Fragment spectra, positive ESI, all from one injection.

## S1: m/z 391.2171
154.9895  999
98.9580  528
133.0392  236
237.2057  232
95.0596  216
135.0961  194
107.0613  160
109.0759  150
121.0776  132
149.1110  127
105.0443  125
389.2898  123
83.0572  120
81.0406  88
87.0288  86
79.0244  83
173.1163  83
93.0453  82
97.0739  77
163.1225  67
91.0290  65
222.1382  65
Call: Small ions: 163.1225 C10H15N2+, 109.0759 C6H9N2+, 105.0443 C6H5N2+, 95.0596 C5H7N2+, 91.0290 C5H3N2+. No confident formula. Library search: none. Elutes at 4.9 min.

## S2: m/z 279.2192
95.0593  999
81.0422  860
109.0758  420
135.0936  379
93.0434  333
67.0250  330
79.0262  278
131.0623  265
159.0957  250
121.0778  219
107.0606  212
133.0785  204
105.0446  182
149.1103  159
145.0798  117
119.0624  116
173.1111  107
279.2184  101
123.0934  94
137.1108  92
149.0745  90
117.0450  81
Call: Small ions: 109.0758 C6H9N2+, 107.0606 C6H7N2+, 105.0446 C6H5N2+. No confident formula. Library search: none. Elutes at 5.0 min.

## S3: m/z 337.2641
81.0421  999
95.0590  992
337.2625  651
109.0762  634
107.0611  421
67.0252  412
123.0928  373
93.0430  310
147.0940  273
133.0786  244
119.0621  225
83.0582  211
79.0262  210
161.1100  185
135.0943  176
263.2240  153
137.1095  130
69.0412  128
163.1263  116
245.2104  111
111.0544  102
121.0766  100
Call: Small ions: 111.0544 C5H7N2O+, 109.0762 C6H9N2+. No confident formula. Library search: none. Elutes at 5.0 min.

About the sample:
Species: Xerocomellus atropurpureus
Acquired on: impact HD
Sample: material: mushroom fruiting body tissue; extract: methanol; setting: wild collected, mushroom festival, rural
Project: Mount Pisgah Mushrooms 2019 Samples
MassIVE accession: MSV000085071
